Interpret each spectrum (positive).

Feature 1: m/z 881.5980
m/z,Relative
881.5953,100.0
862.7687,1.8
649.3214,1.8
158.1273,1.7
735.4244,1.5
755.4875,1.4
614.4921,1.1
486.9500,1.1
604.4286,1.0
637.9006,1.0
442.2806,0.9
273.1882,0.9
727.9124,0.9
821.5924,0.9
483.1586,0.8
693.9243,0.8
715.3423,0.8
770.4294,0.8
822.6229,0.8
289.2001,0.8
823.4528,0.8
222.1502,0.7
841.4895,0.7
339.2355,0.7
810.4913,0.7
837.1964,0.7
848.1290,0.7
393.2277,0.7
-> Best ion formula, uncertain: C44H90KO14+. This ion alone may not settle the call. Eluted at 13.0 min.

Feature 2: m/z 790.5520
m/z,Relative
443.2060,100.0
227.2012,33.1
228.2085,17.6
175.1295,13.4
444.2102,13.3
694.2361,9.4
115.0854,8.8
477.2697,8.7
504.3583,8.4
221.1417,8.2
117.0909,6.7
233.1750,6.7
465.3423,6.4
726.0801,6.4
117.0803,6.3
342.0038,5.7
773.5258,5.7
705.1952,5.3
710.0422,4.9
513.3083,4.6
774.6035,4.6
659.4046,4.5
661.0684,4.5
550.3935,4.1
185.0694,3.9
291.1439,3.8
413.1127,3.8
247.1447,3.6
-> Best ion formula, uncertain: C38H80NO15+. This scan alone may not settle the call. Eluted at 10.1 min.

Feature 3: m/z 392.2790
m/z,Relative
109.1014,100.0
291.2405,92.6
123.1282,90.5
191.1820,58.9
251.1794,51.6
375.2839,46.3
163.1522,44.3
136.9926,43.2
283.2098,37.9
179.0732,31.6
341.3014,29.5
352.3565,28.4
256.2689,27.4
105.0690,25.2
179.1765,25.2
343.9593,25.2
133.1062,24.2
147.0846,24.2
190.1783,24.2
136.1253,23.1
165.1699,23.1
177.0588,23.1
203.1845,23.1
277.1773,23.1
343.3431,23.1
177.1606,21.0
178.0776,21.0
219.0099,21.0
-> Best ion formula, uncertain: C23H38NO4+. Eluted at 12.6 min.

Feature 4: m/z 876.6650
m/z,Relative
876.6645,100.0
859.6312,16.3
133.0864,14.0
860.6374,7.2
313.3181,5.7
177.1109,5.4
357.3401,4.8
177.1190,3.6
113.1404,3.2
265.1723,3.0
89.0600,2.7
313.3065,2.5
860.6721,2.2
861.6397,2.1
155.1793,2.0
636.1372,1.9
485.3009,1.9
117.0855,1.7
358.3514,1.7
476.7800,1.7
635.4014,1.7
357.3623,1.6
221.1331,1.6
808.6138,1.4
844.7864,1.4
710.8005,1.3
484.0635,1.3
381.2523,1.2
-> Best ion formula, uncertain: C44H94NO15+. Eluted at 12.3 min.
Peaks: 876.6645: C44H94NO15+ precursor; 859.6312: C44H91O15+ loss of NH3; 808.6138: C43H86NO12+ loss of CH8O3; 221.1331: C17H17+; 177.1109: C8H17O4+; 155.1793: C11H23+; 133.0864: C6H13O3+; 89.0600: C4H9O2+

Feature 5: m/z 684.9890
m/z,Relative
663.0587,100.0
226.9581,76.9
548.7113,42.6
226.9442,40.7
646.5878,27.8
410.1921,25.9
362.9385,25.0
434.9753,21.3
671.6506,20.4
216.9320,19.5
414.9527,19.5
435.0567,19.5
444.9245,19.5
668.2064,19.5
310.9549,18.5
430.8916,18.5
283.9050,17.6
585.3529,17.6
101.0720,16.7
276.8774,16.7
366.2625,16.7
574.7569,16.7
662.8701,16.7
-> Likely inorganic or metal-containing ion. Eluted at 16.5 min.

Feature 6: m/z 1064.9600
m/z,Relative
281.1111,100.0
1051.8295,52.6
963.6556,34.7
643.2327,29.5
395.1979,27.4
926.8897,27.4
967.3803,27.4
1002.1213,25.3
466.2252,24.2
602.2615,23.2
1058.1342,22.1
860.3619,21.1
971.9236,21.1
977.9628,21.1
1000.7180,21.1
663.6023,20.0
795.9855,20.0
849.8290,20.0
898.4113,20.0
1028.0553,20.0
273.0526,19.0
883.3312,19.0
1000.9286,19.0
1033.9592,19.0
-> Best ion formula, uncertain: C69H126NO6+. Eluted at 11.1 min.

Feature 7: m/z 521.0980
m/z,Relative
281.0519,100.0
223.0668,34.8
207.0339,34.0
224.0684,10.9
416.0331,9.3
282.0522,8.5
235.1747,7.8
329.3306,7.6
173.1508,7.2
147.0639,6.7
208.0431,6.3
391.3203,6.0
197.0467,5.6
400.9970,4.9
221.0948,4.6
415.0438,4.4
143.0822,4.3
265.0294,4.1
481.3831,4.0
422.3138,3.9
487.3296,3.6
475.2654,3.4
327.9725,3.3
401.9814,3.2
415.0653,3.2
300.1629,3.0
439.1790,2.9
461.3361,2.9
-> Likely siloxane background ion. Eluted at 13.1 min.

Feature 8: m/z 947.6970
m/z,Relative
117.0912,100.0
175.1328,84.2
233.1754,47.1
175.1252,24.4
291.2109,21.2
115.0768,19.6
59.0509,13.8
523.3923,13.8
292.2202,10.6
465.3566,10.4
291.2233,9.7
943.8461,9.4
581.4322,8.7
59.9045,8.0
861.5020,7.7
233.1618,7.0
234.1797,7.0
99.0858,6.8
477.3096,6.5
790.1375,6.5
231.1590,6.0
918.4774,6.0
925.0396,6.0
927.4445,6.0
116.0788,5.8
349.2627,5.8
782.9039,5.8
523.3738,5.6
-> [M+H]+ of C48H98O17, probably CC(O)COC(C)COC(C)COC(C)COC(C)COC(C)COC(C)COC(C)COC(C)COC(C)COC(C)COC(C)COC(C)COC(C)COC(C)COC(C)CO. Eluted at 11.2 min.
Ranked candidates for C48H98O17 [M+H]+: CC(O)COC(C)COC(C)COC(C)COC(C)COC(C)COC(C)COC(C)COC(C)COC(C)COC(C)COC(C)COC(C)COC(C)COC(C)COC(C)CO: 0.73; not listed: 0.27
Peaks: 477.3096: C24H45O9+; 465.3566: C28H49O5+; 291.2109: C22H27+; 233.1754: C12H25O4+; 231.1590: C12H23O4+; 175.1328: C9H19O3+; 117.0912: C6H13O2+; 115.0768: C6H11O2+

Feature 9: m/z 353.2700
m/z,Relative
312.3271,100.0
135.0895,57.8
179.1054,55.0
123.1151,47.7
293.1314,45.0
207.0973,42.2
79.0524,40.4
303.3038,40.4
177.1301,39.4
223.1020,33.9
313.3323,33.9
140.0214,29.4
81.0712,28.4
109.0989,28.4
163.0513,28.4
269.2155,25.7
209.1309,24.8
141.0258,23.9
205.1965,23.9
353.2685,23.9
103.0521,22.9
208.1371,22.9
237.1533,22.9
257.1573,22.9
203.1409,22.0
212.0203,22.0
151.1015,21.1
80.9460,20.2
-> Best ion formula, uncertain: C21H37O4+. The call may need more than this one scan. Much of the strong signal is not assigned to this ion. Eluted at 12.4 min.

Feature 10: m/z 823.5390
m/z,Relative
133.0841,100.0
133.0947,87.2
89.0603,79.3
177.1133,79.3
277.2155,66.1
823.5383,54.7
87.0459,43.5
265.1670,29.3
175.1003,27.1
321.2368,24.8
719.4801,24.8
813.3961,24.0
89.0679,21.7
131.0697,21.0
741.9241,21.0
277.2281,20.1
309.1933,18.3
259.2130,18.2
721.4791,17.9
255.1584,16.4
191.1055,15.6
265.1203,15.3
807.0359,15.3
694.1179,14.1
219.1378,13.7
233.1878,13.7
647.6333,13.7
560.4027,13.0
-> Best ion formula, uncertain: C42H79O15+. This ion alone may not settle the call. Eluted at 9.8 min.

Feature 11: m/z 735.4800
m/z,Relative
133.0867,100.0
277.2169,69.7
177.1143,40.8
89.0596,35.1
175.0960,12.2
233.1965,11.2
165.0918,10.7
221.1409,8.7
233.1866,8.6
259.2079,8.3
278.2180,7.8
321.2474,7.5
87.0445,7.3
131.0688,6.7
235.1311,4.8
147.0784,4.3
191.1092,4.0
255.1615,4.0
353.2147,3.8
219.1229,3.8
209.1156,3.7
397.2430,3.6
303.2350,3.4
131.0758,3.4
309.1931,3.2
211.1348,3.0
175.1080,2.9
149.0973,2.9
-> [M+H]+ of C38H70O13; a weak lead is CCCCCCCCc1ccc(OCCOCCOCCOCCOCCOCCOCCOCCOCCOCCOCCOCCO)cc1 or something close to it. Eluted at 9.8 min.
Ranked candidates for C38H70O13 [M+H]+: CC(C)(C)CC(C)(C)c1ccc(OCCOCCOCCOCCOCCOCCOCCOCCOCCOCCOCCOCCO)cc1: 0.30; CCCCCCCCc1ccc(OCCOCCOCCOCCOCCOCCOCCOCCOCCOCCOCCOCCO)cc1: 0.16; not listed: 0.54
Peaks: 277.2169: C18H29O2+; 259.2079: C18H27O+; 235.1311: C14H19O3+; 175.0960: C8H15O4+; 165.0918: C10H13O2+; 133.0867: C6H13O3+; 131.0688: C6H11O3+; 89.0596: C4H9O2+; 87.0445: C4H7O2+

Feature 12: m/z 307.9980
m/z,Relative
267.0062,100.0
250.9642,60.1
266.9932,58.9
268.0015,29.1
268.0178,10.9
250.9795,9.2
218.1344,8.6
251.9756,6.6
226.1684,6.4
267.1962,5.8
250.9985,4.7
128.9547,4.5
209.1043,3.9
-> Likely siloxane background ion. This scan alone may not settle the call. Eluted at 15.8 min.

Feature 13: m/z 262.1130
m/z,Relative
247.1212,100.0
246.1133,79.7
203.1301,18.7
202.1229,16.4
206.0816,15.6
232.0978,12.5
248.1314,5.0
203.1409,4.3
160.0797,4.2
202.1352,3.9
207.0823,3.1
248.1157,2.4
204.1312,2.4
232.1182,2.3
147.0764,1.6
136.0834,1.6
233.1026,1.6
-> Reads as calcium adduct ion (CaC10H24NO2S+). Eluted at 9.3 min.

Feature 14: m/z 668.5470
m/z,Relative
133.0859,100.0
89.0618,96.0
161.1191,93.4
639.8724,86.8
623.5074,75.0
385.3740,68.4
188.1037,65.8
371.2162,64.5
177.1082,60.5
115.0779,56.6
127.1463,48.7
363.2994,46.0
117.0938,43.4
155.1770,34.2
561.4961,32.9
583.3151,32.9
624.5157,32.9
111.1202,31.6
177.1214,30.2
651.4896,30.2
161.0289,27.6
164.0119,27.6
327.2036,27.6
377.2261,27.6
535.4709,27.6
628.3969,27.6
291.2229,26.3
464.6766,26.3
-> Best ion formula, uncertain: C39H74NO7+. Eluted at 13.1 min.

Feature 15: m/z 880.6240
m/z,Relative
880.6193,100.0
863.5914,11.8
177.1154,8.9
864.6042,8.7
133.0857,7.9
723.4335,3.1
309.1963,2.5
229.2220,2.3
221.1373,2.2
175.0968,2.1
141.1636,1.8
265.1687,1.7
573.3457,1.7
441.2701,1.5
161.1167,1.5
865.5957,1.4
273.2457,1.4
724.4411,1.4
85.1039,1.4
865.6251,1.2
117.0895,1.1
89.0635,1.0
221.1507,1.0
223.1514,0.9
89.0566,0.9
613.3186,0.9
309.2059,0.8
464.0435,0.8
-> Composition C42H90NO17+; not identified further. This scan alone may not settle the call. Eluted at 9.7 min.
Peaks: 880.6193: C42H90NO17+ precursor; 863.5914: C42H87O17+ loss of NH3; 723.4335: C32H67O17+; 441.2701: C20H41O10+; 309.2059: C18H29O4+; 221.1373: C10H21O5+; 175.0968: C8H15O4+; 161.1167: C8H17O3+; 141.1636: C10H21+; 133.0857: C6H13O3+; 117.0895: C6H13O2+

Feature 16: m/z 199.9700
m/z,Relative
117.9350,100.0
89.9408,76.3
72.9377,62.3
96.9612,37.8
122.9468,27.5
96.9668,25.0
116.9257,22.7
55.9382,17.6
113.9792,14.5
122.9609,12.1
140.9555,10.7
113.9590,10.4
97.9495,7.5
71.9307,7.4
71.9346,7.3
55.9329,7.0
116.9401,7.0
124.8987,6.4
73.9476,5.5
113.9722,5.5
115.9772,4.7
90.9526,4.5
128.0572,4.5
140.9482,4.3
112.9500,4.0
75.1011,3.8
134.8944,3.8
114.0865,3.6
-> Likely inorganic or metal-containing ion. Eluted at 16.9 min.

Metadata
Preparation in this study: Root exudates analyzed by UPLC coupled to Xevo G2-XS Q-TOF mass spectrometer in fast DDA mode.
Sample metadata: run type: pooled QC
Study: CoverCrop RootExudates LCMS/MS DDA
